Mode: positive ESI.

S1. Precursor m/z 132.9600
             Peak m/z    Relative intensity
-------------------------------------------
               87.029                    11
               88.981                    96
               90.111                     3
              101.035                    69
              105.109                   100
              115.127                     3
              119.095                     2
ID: Likely inorganic or metal-containing ion. A better scan would help confirm this. Observed at 10.5 min.

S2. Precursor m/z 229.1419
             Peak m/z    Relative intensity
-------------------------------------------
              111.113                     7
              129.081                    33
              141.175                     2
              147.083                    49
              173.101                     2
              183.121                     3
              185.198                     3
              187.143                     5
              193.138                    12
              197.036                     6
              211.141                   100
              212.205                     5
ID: Best ion formula, uncertain: C12H21O4+. A better scan would help confirm this. Much of the strong signal is not assigned to this ion. Observed at 10.5 min.

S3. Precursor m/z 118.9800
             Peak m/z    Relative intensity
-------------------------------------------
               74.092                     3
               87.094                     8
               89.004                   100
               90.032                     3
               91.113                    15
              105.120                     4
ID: Likely inorganic or metal-containing ion. A better scan would help confirm this. Observed at 10.5 min.

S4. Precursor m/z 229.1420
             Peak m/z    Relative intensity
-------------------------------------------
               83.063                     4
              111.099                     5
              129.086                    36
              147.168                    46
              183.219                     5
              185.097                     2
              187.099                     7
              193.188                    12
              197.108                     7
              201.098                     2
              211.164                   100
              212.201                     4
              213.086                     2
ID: Best ion formula, uncertain: C12H21O4+. A better scan would help confirm this. Much of the strong signal is not assigned to this ion. Observed at 10.6 min.

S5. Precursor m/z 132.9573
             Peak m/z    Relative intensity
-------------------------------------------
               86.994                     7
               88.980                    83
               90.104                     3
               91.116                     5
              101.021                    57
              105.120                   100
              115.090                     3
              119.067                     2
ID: Likely inorganic or metal-containing ion. A better scan would help confirm this. Observed at 10.6 min.

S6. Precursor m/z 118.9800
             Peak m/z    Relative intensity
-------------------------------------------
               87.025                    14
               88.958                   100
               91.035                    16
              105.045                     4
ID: Likely inorganic or metal-containing ion. A better scan would help confirm this. Observed at 10.6 min.

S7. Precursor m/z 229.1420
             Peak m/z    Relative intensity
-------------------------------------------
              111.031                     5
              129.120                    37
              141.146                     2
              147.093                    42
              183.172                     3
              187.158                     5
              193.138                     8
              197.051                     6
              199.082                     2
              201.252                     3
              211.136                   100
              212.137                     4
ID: The ion is C12H21O4+. A better scan would help confirm this. Much of the strong signal is not assigned to this ion. Observed at 10.6 min.

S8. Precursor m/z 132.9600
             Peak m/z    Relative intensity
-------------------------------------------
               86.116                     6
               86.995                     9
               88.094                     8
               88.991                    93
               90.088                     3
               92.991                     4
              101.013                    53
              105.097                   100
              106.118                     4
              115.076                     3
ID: Likely inorganic or metal-containing ion. A better scan would help confirm this. Observed at 10.6 min.

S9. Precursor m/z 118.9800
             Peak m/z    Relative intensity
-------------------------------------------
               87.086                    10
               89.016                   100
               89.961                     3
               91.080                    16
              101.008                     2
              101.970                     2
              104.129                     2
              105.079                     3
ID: Likely inorganic or metal-containing ion. A better scan would help confirm this. Observed at 10.6 min.

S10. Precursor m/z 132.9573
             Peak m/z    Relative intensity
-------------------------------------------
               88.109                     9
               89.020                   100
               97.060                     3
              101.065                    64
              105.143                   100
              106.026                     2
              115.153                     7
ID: Likely inorganic or metal-containing ion. A better scan would help confirm this. Observed at 10.6 min.

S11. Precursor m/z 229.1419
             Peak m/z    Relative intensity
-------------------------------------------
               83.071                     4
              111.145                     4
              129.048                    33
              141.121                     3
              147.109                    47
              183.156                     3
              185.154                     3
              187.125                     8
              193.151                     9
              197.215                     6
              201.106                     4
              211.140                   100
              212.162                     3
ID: The ion is C12H21O4+. A better scan would help confirm this. Much of the strong signal is not assigned to this ion. Observed at 10.6 min.

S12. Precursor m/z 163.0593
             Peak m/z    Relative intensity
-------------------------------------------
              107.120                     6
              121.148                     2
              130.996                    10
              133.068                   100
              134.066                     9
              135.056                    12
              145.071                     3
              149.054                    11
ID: Best ion formula, uncertain: C6H11O5+. A better scan would help confirm this. Much of the strong signal is not assigned to this ion. Observed at 10.6 min.

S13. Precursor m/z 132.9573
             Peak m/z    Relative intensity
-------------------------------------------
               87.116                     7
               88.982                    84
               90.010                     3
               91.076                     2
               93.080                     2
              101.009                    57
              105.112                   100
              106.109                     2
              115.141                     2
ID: Likely inorganic or metal-containing ion. A better scan would help confirm this. Observed at 10.6 min.

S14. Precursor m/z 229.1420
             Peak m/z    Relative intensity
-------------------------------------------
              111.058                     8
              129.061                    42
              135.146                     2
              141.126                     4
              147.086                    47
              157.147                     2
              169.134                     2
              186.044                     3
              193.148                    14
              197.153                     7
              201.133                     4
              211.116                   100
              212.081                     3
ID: Best ion formula, uncertain: C12H21O4+. A better scan would help confirm this. Much of the strong signal is not assigned to this ion. Observed at 10.6 min.

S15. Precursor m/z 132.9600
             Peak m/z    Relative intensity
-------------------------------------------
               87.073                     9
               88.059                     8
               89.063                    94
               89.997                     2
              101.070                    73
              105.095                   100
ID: Likely inorganic or metal-containing ion. A better scan would help confirm this. Observed at 10.6 min.

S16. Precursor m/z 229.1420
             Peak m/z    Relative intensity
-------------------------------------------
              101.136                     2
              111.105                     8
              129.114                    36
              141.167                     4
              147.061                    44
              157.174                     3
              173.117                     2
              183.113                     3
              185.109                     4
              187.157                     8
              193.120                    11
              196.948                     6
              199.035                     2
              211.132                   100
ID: Ion C12H21O4+, likely [M+H]+ of C12H20O4; structure open. Observed at 10.6 min.
Fragment ions: m/z 211.132 C12H19O3+

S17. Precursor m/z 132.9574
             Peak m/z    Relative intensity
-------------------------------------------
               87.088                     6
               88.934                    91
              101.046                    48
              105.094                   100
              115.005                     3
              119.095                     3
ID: Likely inorganic or metal-containing ion. A better scan would help confirm this. Observed at 10.6 min.

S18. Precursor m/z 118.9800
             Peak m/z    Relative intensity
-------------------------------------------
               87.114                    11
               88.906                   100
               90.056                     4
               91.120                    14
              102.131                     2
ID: Likely inorganic or metal-containing ion. A better scan would help confirm this. Observed at 10.6 min.

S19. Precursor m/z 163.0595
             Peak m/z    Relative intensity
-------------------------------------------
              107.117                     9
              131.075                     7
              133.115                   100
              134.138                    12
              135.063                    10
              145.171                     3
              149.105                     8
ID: Best ion formula, uncertain: C6H11O5+. A better scan would help confirm this. Much of the strong signal is not assigned to this ion. Observed at 10.6 min.

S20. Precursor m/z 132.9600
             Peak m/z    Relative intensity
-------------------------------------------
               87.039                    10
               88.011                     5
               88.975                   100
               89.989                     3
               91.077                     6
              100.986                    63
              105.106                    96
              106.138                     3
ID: Likely inorganic or metal-containing ion. A better scan would help confirm this. Observed at 10.6 min.

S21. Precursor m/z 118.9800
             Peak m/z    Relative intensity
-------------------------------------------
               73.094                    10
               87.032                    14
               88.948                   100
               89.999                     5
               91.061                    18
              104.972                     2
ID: Likely inorganic or metal-containing ion. A better scan would help confirm this. Observed at 10.7 min.

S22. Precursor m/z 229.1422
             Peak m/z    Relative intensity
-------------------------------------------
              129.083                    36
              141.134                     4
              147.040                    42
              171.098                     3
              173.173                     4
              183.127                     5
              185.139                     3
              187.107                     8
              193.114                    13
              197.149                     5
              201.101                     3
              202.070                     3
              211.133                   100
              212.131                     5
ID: Ion C12H21O4+, likely [M+H]+ of C12H20O4; structure open. A better scan would help confirm this. Observed at 10.7 min.
Fragment ions: m/z 211.133 C12H19O3+

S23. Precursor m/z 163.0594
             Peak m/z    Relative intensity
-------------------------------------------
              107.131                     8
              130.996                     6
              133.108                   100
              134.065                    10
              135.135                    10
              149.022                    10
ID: Best ion formula, uncertain: C6H11O5+. A better scan would help confirm this. Much of the strong signal is not assigned to this ion. Observed at 10.7 min.

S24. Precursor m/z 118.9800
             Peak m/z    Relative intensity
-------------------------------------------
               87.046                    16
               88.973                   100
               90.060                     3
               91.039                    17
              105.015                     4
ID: Likely inorganic or metal-containing ion. A better scan would help confirm this. Observed at 10.7 min.

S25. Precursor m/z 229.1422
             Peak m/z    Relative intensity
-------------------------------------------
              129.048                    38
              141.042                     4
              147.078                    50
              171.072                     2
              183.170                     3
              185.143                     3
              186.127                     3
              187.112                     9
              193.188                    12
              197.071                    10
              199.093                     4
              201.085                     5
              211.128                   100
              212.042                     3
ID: Best ion formula, uncertain: C12H21O4+. A better scan would help confirm this. Much of the strong signal is not assigned to this ion. Observed at 10.7 min.

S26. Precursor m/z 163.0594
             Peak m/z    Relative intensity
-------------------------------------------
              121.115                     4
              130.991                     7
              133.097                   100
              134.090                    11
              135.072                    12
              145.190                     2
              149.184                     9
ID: Best ion formula, uncertain: C6H11O5+. A better scan would help confirm this. Much of the strong signal is not assigned to this ion. Observed at 10.7 min.

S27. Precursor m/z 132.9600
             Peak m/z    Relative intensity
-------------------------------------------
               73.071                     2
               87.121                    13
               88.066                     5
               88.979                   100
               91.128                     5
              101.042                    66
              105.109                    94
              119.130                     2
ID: Likely inorganic or metal-containing ion. A better scan would help confirm this. Observed at 10.7 min.

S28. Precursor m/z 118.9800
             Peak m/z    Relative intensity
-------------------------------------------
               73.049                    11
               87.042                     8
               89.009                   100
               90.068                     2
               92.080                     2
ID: Likely inorganic or metal-containing ion. A better scan would help confirm this. Observed at 10.7 min.

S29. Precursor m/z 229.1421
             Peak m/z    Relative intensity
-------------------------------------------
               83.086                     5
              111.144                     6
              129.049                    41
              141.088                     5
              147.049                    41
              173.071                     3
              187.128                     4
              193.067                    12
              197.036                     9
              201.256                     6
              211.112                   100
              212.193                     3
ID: The ion is C12H21O4+. A better scan would help confirm this. Much of the strong signal is not assigned to this ion. Observed at 10.7 min.

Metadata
Source: Homo sapiens
Acquired on: LTQ Orbitrap Velos (Thermo Scientific)
Study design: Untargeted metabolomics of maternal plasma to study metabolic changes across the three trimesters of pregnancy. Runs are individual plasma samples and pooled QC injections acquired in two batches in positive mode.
Sample: material: maternal plasma
Title: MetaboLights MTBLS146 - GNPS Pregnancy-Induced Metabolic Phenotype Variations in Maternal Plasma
Tags: Homo sapiens
